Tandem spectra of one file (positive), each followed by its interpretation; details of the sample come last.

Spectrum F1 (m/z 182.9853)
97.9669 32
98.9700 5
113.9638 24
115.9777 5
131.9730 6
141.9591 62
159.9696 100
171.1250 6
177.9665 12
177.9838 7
Reads as inorganic or metal-containing ion. It comes off at 46 s.

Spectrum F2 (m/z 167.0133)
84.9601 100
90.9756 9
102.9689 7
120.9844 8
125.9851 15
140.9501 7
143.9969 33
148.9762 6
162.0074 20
Reads as inorganic or metal-containing ion. It comes off at 26 s.

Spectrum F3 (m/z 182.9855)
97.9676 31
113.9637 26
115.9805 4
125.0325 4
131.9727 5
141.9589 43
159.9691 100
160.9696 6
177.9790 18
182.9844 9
Reads as inorganic or metal-containing ion. It comes off at 18 s.

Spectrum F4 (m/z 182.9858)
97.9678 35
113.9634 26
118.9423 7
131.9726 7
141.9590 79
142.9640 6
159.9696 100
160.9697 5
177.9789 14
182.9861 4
Reads as inorganic or metal-containing ion. It comes off at 45 s.

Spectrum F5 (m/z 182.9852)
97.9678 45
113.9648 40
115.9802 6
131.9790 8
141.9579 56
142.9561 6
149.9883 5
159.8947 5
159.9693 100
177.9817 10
Reads as inorganic or metal-containing ion. It comes off at 37 s.

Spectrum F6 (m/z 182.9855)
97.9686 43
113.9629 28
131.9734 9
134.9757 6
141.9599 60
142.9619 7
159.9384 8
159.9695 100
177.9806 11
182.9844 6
Reads as inorganic or metal-containing ion. It comes off at 42 s.

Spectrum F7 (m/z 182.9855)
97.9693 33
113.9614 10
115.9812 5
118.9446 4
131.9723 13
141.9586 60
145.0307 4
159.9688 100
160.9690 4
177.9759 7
Reads as inorganic or metal-containing ion. It comes off at 47 s.

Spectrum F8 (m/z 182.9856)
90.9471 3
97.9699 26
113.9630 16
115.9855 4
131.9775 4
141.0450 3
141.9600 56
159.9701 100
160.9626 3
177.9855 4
Reads as inorganic or metal-containing ion. It comes off at 31 s.

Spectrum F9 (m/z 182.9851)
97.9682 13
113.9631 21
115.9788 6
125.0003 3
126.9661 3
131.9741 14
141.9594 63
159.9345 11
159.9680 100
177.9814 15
Reads as inorganic or metal-containing ion. It comes off at 45 s.

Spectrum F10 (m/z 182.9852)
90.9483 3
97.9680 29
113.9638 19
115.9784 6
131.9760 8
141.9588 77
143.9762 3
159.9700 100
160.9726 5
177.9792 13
Reads as inorganic or metal-containing ion. It comes off at 32 s.

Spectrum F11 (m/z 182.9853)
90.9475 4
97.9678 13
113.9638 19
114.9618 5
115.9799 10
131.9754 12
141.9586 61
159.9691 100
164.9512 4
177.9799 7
Reads as inorganic or metal-containing ion. It comes off at 39 s.

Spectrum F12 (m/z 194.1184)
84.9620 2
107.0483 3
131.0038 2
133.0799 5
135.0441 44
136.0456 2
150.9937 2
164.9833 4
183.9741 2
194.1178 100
Best ion formula, uncertain: C11H16NO2+. A better scan would help confirm this. It comes off at 19 s.
Peaks:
  194.1178: C11H16NO2+ precursor
  135.0441: C8H7O2+ (loss of C3H9N)
  107.0483: C7H7O+ (loss of C4H9NO)

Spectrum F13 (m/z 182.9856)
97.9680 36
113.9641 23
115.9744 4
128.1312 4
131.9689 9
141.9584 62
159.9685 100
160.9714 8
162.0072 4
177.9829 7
Reads as inorganic or metal-containing ion. It comes off at 47 s.

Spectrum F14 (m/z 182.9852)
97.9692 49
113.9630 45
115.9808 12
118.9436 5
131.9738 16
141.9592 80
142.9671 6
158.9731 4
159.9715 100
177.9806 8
Reads as inorganic or metal-containing ion. It comes off at 19 s.

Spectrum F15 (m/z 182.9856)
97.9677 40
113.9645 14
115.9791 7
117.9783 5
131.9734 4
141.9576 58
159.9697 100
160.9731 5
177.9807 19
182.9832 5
Reads as inorganic or metal-containing ion. It comes off at 36 s.

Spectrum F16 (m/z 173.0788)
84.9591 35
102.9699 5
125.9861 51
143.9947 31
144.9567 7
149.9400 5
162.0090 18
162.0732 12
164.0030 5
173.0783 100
Reads as inorganic or metal-containing ion. A better scan would help confirm this. It comes off at 26 s.

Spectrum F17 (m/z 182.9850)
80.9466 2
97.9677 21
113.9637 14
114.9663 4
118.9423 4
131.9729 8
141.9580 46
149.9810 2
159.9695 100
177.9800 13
Reads as inorganic or metal-containing ion. It comes off at 37 s.

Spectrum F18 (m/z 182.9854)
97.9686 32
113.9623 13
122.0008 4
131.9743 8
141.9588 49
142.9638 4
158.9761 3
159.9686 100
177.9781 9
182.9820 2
Reads as inorganic or metal-containing ion. It comes off at 43 s.

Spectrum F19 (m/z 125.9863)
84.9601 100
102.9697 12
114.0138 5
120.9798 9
Probably not a sample metabolite as such: calcium adduct ion, CaC3H4NO2+. It comes off at 18 s.

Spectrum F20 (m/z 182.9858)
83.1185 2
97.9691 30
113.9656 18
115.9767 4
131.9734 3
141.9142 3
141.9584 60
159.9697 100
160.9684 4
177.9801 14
Reads as inorganic or metal-containing ion. It comes off at 15 s.

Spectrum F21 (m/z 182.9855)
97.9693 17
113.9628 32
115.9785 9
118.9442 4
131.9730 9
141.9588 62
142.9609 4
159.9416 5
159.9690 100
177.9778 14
Reads as inorganic or metal-containing ion. It comes off at 41 s.

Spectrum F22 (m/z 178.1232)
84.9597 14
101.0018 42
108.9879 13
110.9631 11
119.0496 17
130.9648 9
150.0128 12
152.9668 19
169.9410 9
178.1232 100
Best ion formula, uncertain: C11H16NO+. A better scan would help confirm this. It comes off at 21 s.

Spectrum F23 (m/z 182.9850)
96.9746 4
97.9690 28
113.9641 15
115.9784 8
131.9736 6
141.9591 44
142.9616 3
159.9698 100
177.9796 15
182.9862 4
Reads as inorganic or metal-containing ion. It comes off at 46 s.

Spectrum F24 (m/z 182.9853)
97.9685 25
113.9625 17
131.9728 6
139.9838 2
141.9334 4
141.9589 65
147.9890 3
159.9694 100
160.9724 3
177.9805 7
Reads as inorganic or metal-containing ion. It comes off at 42 s.

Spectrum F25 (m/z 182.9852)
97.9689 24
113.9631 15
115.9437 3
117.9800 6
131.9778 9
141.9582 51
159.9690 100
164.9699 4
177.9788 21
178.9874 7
Reads as inorganic or metal-containing ion. It comes off at 33 s.

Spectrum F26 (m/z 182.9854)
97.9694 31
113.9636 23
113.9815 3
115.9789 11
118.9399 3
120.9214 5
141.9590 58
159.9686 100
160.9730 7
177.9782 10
Reads as inorganic or metal-containing ion. It comes off at 38 s.

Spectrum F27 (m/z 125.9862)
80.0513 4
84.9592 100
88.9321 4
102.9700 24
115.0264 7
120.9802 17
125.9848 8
Probably not a sample metabolite as such: calcium adduct ion, CaC3H4NO2+. It comes off at 48 s.

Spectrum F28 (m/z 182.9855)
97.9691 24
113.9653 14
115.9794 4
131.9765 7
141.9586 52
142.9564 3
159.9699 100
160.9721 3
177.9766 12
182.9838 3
Reads as inorganic or metal-containing ion. It comes off at 17 s.

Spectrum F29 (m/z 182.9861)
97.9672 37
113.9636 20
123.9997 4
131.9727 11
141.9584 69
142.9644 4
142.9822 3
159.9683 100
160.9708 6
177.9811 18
Reads as inorganic or metal-containing ion. It comes off at 44 s.

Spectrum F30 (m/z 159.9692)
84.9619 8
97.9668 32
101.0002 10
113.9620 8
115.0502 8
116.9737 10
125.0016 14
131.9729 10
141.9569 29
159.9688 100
Reads as inorganic or metal-containing ion. A better scan would help confirm this. It comes off at 16 s.

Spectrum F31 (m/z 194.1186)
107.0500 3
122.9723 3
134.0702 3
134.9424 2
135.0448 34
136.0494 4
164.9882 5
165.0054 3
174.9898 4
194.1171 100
The ion is C11H16NO2+. A better scan would help confirm this. It comes off at 20 s.

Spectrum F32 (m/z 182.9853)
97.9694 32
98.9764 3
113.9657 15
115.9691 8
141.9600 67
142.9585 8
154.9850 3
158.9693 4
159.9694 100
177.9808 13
Reads as inorganic or metal-containing ion. It comes off at 48 s.

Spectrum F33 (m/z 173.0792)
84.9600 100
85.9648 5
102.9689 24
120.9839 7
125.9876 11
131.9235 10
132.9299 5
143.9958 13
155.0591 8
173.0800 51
Reads as inorganic or metal-containing ion. It comes off at 25 s.

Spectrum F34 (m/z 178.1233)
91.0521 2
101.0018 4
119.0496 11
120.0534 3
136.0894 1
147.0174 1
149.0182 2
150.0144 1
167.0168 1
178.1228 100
The ion is C11H16NO+. A better scan would help confirm this. It comes off at 19 s.

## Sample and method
Mass spectrometer: maXis
Run type: blank
Project: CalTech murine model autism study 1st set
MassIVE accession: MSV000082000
